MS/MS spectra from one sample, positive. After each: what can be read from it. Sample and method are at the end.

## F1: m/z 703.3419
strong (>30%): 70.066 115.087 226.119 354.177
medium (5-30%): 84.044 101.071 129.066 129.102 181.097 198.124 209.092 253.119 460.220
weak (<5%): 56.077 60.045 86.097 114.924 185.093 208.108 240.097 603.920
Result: By mass alone: 129.102 C6H13N2O+, 129.066 C5H9N2O2+, 115.087 C5H11N2O+, 101.071 C4H9N2O+, 84.044 C4H6NO+, 70.066 C4H8N+. Commonly read as 70.066 (proline immonium), though other structures fit. Retention time: 2.5 min.

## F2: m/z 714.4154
strong (>30%): 86.097 [C5H12N+] 147.077 [C5H11N2O3+] 185.165 [C10H21N2O+]
medium (5-30%): 72.081 [C4H10N+] 101.071 [C4H9N2O+] 130.050 [C5H8NO3+] 143.118 [C7H15N2O+] 171.113 [C8H15N2O2+] 187.071 [C7H11N2O4+] 204.098 [C7H14N3O4+] 213.160 [C11H21N2O2+] 228.135 [C10H18N3O3+] 242.150 [C11H20N3O3+] 243.110 261.119 [C9H17N4O5+] 284.197 [C14H26N3O3+] 313.224 [C15H29N4O3+] 341.220 355.235 426.307 431.224 502.264
Result: Best ion formula, uncertain: C31H56N9O10+. Retention time: 2.5 min.

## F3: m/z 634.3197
strong (>30%): 70.065 [C4H8N+] 72.081 [C4H10N+] 141.102 [C7H13N2O+] 169.097 [C8H13N2O2+] 214.119 [C9H16N3O3+] 240.134 [C11H18N3O3+] 421.208 [C20H29N4O6+]
medium (5-30%): 86.097 [C5H12N+] 143.082 [C6H11N2O2+] 182.081 [C9H12NO3+] 195.077 [C9H11N2O3+] 197.092 [C9H13N2O3+] 212.102 [C7H12N6O2+•] 253.119 [C12H17N2O4+] 283.140 [C12H19N4O4+] 311.172 [C14H23N4O4+] 354.178 382.209 422.211 436.222
weak (<5%): 266.114 [C12H16N3O4+] 453.247 [C20H33N6O6+ (C9H11NO3 lost)]
Result: Likely formula C29H43N7O9 ([M+H]+, ion C29H44N7O9+). Class: Polypeptides. Retention time: 2.2 min.
Possible structures for C29H43N7O9 [M+H]+ (probability): 17% CC(NC(=O)C(C)NC(=O)C1CCCN1C(=O)C(CC(N)=O)NC(=O)C(N)C(C)C)C(=O)NC(Cc1ccc(O)cc1)C(=O)O (in silico); 83% not listed

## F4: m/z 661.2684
strong (>30%): 86.097 [C5H12N+] 88.039 [C3H6NO2+]
medium (5-30%): 70.065 [C4H8N+] 72.081 [C4H10N+] 84.081 [C5H10N+] 101.071 [C4H9N2O+] 129.103 [C6H13N2O+] 158.045 [C6H8NO4+] 201.123 [C9H17N2O3+] 203.067 [C7H11N2O5+] 217.072 [C10H9N4O2+] 231.062 344.034 381.108 388.099 [C14H18N3O10+] 599.949
weak (<5%): 81.956
Result: Likely formula C26H40N6O14 ([M+H]+, ion C26H41N6O14+). Class: Carboxylic acids and derivatives. Retention time: 2.4 min.
Possible structures for C26H40N6O14 [M+H]+ (probability): 20% CCC(C)C(NC(=O)C(CC(=O)O)NC(=O)C(CC(=O)O)NC(=O)C(CC(=O)O)NC(C)=O)C(=O)NC(C)C(=O)NC(C)C(=O)O (in silico); 80% not listed

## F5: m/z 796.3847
strong (>30%): 86.097 [C5H12N+]
medium (5-30%): 87.055 [C3H7N2O+] 115.087 [C5H11N2O+] 143.082 [C6H11N2O2+] 157.134 [C8H17N2O+] 159.077 [C6H11N2O3+] 169.098 [C8H13N2O2+] 182.081 [C9H12NO3+] 183.112 [C9H15N2O2+] 184.072 [C7H10N3O3+] 185.129 [C9H17N2O2+] 202.083 [C7H12N3O4+] 211.145 [C11H19N2O2+] 212.103 [C9H14N3O3+] 228.100 [C10H10N7+] 228.135 [C10H18N3O3+] 255.110 256.093 [C10H14N3O5+] 256.166 [C12H22N3O3+] 269.113 [C12H17N2O5+] 273.119 283.140
Result: Best ion formula, uncertain: C34H54N9O13+. Another ion of the same compound would help confirm this. Retention time: 2.4 min.

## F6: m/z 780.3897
strong (>30%): 86.097 [C5H12N+] 202.083 [C7H12N3O4+]
medium (5-30%): 87.056 [C3H7N2O+] 115.087 [C5H11N2O+] 141.102 [C7H13N2O+] 143.082 [C6H11N2O2+] 157.134 [C8H17N2O+] 159.077 [C6H11N2O3+] 169.097 [C8H13N2O2+] 182.081 [C9H12NO3+] 212.103 [C9H14N3O3+] 214.119 [C9H16N3O3+] 228.135 [C10H18N3O3+] 230.113 [C9H16N3O4+] 255.108 256.093 [C10H14N3O5+] 256.166 [C12H22N3O3+] 273.120 [C10H17N4O5+] 283.140 [C12H19N4O4+] 327.131 [C13H19N4O6+] 344.158 398.167
Result: Best ion formula, uncertain: C34H54N9O12+. Retention time: 2.5 min.

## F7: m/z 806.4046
strong (>30%): 70.066 [C4H8N+] 86.097 [C5H12N+] 141.102 [C7H13N2O+] 169.097 [C8H13N2O2+] 185.092 [C8H13N2O3+] 350.172 [C17H24N3O5+]
medium (5-30%): 87.055 [C3H7N2O+] 115.087 [C5H11N2O+] 143.082 [C6H11N2O2+] 157.097 [C7H13N2O2+] 167.082 [C8H11N2O2+] 182.082 [C9H12NO3+] 202.083 [C7H12N3O4+] 228.135 [C10H18N3O3+] 238.118 253.118 [C12H17N2O4+] 256.129 [C11H18N3O4+] 273.120 [C10H17N4O5+] 315.165 [C12H27O9+] 344.159 [C14H18N9O2+] 437.204 457.241
Result: Best ion formula, uncertain: C36H56N9O12+. Retention time: 2.6 min.

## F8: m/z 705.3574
strong (>30%): 70.066 [C4H8N+] 72.081 [C4H10N+] 87.056 [C3H7N2O+] 141.102 [C7H13N2O+] 169.097 [C8H13N2O2+] 171.113 [C8H15N2O2+] 212.103 [C9H14N3O3+] 240.135 [C11H18N3O3+] 421.209
medium (5-30%): 143.118 [C7H15N2O+] 169.134 [C9H17N2O+] 182.081 [C9H12NO3+] 195.076 [C9H11N2O3+] 197.129 [C10H17N2O2+] 221.092 [C11H13N2O3+] 253.119 266.113 [C10H14N6O3+•] 283.140 285.156 311.172 [C14H23N4O4+] 507.258 524.283 [C23H38N7O7+ (C9H11NO3 lost)]
Result: Best ion formula, uncertain: C32H49N8O10+. Another ion of the same compound would help confirm this. Retention time: 2.3 min.

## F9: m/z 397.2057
strong (>30%): 397.207 [C16H30N4NaO6+ (precursor)]
medium (5-30%): 70.066 [C4H8N+] 72.081 [C4H10N+] 86.097 [C5H12N+] 110.071 [C5H8N3+] 120.081 [C8H10N+] 123.053 [C4H8N2NaO+] 129.103 [C6H13N2O+] 353.180 [C14H26N4NaO5+ (C2H4O lost)] 379.196 [C16H28N4NaO5+ (H2O lost)]
weak (<5%): 55.055 [C4H7+] 60.045 [C2H6NO+] 74.060 [C3H8NO+] 84.045 [C4H6NO+] 84.081 [C5H10N+] 115.086 [C5H11N2O+] 136.076 [C8H10NO+] 168.100 [C7H15NNaO2+] 169.097 [C8H13N2O2+] 224.100 [C8H15N3NaO3+ (C8H15NO3 lost)] 249.098 251.136 [C8H19N4O5+ (C8H11NaO lost)]
Result: Best ion formula, uncertain: C16H30N4NaO6+. Retention time: 2.4 min.

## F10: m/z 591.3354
strong (>30%): 72.081 [C4H10N+] 86.097 [C5H12N+] 256.130 [C11H18N3O4+]
medium (5-30%): 60.045 [C2H6NO+] 70.066 [C4H8N+] 84.045 [C4H6NO+] 101.071 [C4H9N2O+] 155.118 [C8H15N2O+] 159.114 [C7H15N2O2+] 173.129 [C8H17N2O2+] 187.109 [C8H15N2O3+] 201.123 [C9H17N2O3+] 238.119 [C11H16N3O3+] 270.146 [C12H20N3O4+] 274.141 300.193 [C14H26N3O4+] 341.216 359.230 [C16H31N4O5+] 369.216 [C19H31NO6+•] 387.226 401.710 519.183
Result: Best ion formula, uncertain: C25H47N6O10+. Another ion of the same compound would help confirm this. Retention time: 2.3 min.

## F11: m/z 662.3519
strong (>30%): 70.066 [C4H8N+] 72.081 [C4H10N+] 86.097 [C5H12N+] 141.103 [C7H13N2O+] 169.098 [C8H13N2O2+] 214.119 [C9H16N3O3+] 268.166 [C13H22N3O3+]
medium (5-30%): 84.044 [C4H6NO+] 84.081 [C5H10N+] 101.071 [C4H9N2O+] 115.087 [C5H11N2O+] 120.081 [C8H10N+] 129.102 [C6H13N2O+] 143.117 [C7H15N2O+] 166.087 [C9H12NO2+] 185.165 [C10H21N2O+] 197.092 [C9H13N2O3+] 281.148 382.208 449.238 576.942 577.033
Result: Best ion formula, uncertain: C31H48N7O9+. This scan alone may not settle the call. Retention time: 2.5 min.

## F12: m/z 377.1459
strong (>30%): 70.066 [C4H8N+] 86.097 [C5H12N+] 243.088 [C12H11N4O2+ from *n1c2nc(=O)[nH]c(=O)c-2nc2cc(C)c(C)cc21] 377.146 [C17H21N4O6+ (precursor)]
medium (5-30%): 69.034 [C4H5O+] 72.081 [C4H10N+] 74.060 [C3H8NO+] 84.045 [C4H6NO+] 84.081 [C5H10N+] 101.071 [C4H9N2O+] 110.072 [C5H8N3+] 120.081 [C8H10N+] 129.103 [C6H13N2O+] 136.076 [C8H10NO+] 146.118 [C7H16NO2+] 156.077 [C6H10N3O2+]
weak (<5%): 55.055 57.034 172.087 [C10H10N3+] 216.077 243.112 308.682
Result: Likely Riboflavin, Cc1cc2nc3c(=O)[nH]c(=O)nc-3n(CC(O)C(O)C(O)CO)c2cc1C (C17H20N4O6, [M+H]+). Class: Pteridines and derivatives. Retention time: 2.5 min.
Possible structures for C17H20N4O6 [M+H]+ (probability): 85% Riboflavin, Cc1cc2nc3c(=O)[nH]c(=O)nc-3n(CC(O)C(O)C(O)CO)c2cc1C; 15% not listed

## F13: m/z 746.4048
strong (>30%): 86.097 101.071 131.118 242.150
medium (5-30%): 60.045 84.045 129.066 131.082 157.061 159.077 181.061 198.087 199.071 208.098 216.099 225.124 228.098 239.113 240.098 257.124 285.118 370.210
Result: By mass alone: 159.077 C6H11N2O3+, 157.061 C6H9N2O3+, 131.118 C6H15N2O+, 131.082 C5H11N2O2+, 129.066 C5H9N2O2+, 101.071 C4H9N2O+, 86.097 C5H12N+, 84.045 C4H6NO+, 60.045 C2H6NO+. Commonly read as 86.097 (leucine or isoleucine immonium), 84.045 (glutamate or glutamine fragment), though other structures fit. Retention time: 2.3 min.

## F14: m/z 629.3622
strong (>30%): 86.097 [C5H12N+] 101.071 [C4H9N2O+] 131.118 [C6H15N2O+] 240.098 [C10H14N3O4+] 242.150 [C11H20N3O3+] 370.209 [C16H28N5O5+]
medium (5-30%): 84.045 [C4H6NO+] 128.082 [C5H10N3O+] 129.066 [C5H9N2O2+] 132.102 [C6H14NO2+] 146.093 [C5H12N3O2+] 197.129 [C10H17N2O2+] 208.097 [C11H14NO3+] 211.119 [C9H15N4O2+] 212.103 [C9H14N3O3+] 225.124 [C11H17N2O3+] 239.114 [C10H15N4O3+] 243.134 [C11H19N2O4+] 257.125 [C10H17N4O4+] 353.183 [C16H25N4O5+] 371.191 388.220 [C16H30N5O6+]
Result: Likely formula C27H48N8O9 ([M+H]+, ion C27H49N8O9+). Class: Polypeptides. Retention time: 2.3 min.

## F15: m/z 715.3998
strong (>30%): 70.066 [C4H8N+] 72.081 [C4H10N+] 169.134 [C9H17N2O+] 288.156 [C12H22N3O5+]
medium (5-30%): 86.097 [C5H12N+] 129.102 [C6H13N2O+] 141.103 [C7H13N2O+] 157.098 [C7H13N2O2+] 169.098 [C8H13N2O2+] 173.093 [C7H13N2O3+] 185.093 [C8H13N2O3+] 185.129 [C9H17N2O2+] 197.129 [C10H17N2O2+] 201.124 [C9H17N2O3+] 242.150 [C11H20N3O3+] 244.129 [C10H18N3O4+] 256.129 [C11H18N3O4+] 270.145 [C12H20N3O4+] 280.167 [C14H22N3O3+] 298.176 [C14H24N3O4+] 375.190 [C16H23N8O3+] 408.915
Result: Best ion formula, uncertain: C31H55N8O11+. Retention time: 2.4 min.
Possible structures for C31H54N8O11 [M+H]+ (probability): 12% CC(C)CC(N)C(=O)NC(C)C(=O)NCC(=O)NC(C(=O)NC(CO)C(=O)N1CCCC1C(=O)NC(C)C(=O)NC(C(=O)O)C(C)O)C(C)C (in silico); 88% not listed

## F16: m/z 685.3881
strong (>30%): 70.066 [C4H8N+] 72.081 [C4H10N+] 87.055 [C3H7N2O+] 141.102 [C7H13N2O+] 169.097 [C8H13N2O2+] 171.113 [C8H15N2O2+] 212.103 [C9H14N3O3+] 233.150 270.145 [C12H20N3O4+] 401.240
medium (5-30%): 74.060 [C3H8NO+] 84.045 [C4H6NO+] 86.097 [C5H12N+] 143.118 [C7H15N2O+] 169.134 [C9H17N2O+] 173.092 [C7H13N2O3+] 215.139 [C10H19N2O3+] 252.135 [C12H18N3O3+] 285.156 [C12H21N4O4+] 286.177 [C13H24N3O4+] 383.229 453.245
Result: Best ion formula, uncertain: C30H53N8O10+. Another ion of the same compound would help confirm this. Retention time: 2.6 min.

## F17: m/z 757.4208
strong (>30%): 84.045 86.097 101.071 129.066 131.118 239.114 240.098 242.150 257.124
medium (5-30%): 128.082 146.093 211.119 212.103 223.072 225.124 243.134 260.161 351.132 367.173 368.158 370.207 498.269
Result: By mass alone: 146.093 C5H12N3O2+, 131.118 C6H15N2O+, 129.066 C5H9N2O2+, 128.082 C5H10N3O+, 101.071 C4H9N2O+, 86.097 C5H12N+, 84.045 C4H6NO+. Commonly read as 86.097 (leucine or isoleucine immonium), 84.045 (glutamate or glutamine fragment), though other structures fit. Retention time: 2.2 min.

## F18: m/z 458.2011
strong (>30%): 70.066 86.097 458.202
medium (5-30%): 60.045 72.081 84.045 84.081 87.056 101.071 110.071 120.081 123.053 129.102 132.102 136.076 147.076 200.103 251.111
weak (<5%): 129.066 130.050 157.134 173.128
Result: Candidate ion formulas, none certain: C20H29N5NaO6+ 0.10. By mass alone: 173.128 C8H17N2O2+, 157.134 C8H17N2O+, 147.076 C5H11N2O3+, 136.076 C8H10NO+, 132.102 C6H14NO2+, 130.050 C5H8NO3+, 129.102 C6H13N2O+, 120.081 C8H10N+, 110.071 C5H8N3+, 101.071 C4H9N2O+, 87.056 C3H7N2O+, 86.097 C5H12N+, 84.081 C5H10N+, 84.045 C4H6NO+, 72.081 C4H10N+, 70.066 C4H8N+, 60.045 C2H6NO+. Commonly read as 120.081 (phenylalanine immonium), 110.071 (histidine immonium), 86.097 (leucine or isoleucine immonium), though other structures fit. Retention time: 2.5 min.

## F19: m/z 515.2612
strong (>30%): 70.065 [C4H8N+] 86.097 [C5H12N+] 515.264 [C28H36N4NaO4+ (precursor)]
medium (5-30%): 72.081 [C4H10N+] 84.045 [C4H6NO+] 84.081 [C5H10N+] 129.102 [C6H13N2O+] 136.076 [C8H10NO+]
weak (<5%): 55.055 [C4H7+] 74.061 [C3H8NO+] 87.100 95.031 101.071 [C4H9N2O+] 102.055 [C4H8NO2+] 104.053 110.071 [C5H8N3+] 120.081 [C8H10N+] 147.078 148.060 [C5H10NO4+] 263.139 [C14H19N2O3+] 293.718 340.985
Result: Best ion formula, uncertain: C28H36N4NaO4+. Another ion of the same compound would help confirm this. Retention time: 2.6 min.

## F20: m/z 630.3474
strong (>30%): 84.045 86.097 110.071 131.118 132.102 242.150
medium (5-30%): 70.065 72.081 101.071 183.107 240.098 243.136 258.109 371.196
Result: By mass alone: 132.102 C6H14NO2+, 131.118 C6H15N2O+, 110.071 C5H8N3+, 101.071 C4H9N2O+, 86.097 C5H12N+, 84.045 C4H6NO+, 72.081 C4H10N+, 70.065 C4H8N+. Commonly read as 110.071 (histidine immonium), 86.097 (leucine or isoleucine immonium), 84.045 (glutamate or glutamine fragment), though other structures fit. Retention time: 2.4 min.

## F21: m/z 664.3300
strong (>30%): 70.066 [C4H8N+] 84.045 [C4H6NO+] 86.097 [C5H12N+] 101.071 [C4H9N2O+] 110.071 [C5H8N3+] 130.050 [C5H8NO3+] 147.076 [C5H11N2O3+] 157.134 [C8H17N2O+]
medium (5-30%): 60.045 [C2H6NO+] 84.081 [C5H10N+] 105.066 [C3H9N2O2+] 129.066 [C5H9N2O2+] 157.098 [C7H13N2O2+] 169.097 [C8H13N2O2+] 185.129 [C9H17N2O2+] 187.144 [C9H19N2O2+] 212.101 217.082 [C8H13N2O5+] 234.109 [C8H16N3O5+] 240.096 433.205 [C16H29N6O8+] 642.910
Result: Likely formula C30H45N7O10 ([M+H]+, ion C30H46N7O10+). Class: Polypeptides. This scan alone may not settle the call. Retention time: 2.2 min.
Possible structures for C30H45N7O10 [M+H]+ (probability): 14% CC(C)CC(N)C(=O)NC(CC(N)=O)C(=O)NC(CO)C(=O)N1CCCC1C(=O)NC(C)C(=O)NC(Cc1ccc(O)cc1)C(=O)O (in silico); 86% not listed

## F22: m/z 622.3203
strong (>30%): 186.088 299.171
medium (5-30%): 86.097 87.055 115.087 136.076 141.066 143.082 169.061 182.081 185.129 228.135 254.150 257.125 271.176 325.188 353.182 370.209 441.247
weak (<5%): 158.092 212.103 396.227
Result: By mass alone: 169.061 C7H9N2O3+, 143.082 C6H11N2O2+, 141.066 C6H9N2O2+, 136.076 C8H10NO+, 115.087 C5H11N2O+, 87.055 C3H7N2O+, 86.097 C5H12N+. Commonly read as 86.097 (leucine or isoleucine immonium), though other structures fit. Retention time: 2.5 min.

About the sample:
Sample origin: Mus musculus
Instrument: Q Exactive
Study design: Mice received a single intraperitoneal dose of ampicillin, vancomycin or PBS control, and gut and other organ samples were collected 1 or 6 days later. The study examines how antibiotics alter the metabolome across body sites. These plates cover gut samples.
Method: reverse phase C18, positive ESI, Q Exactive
Extract: methanol-water (1:1)
Data set: ABX 3D Mouse Plates 1-16
MassIVE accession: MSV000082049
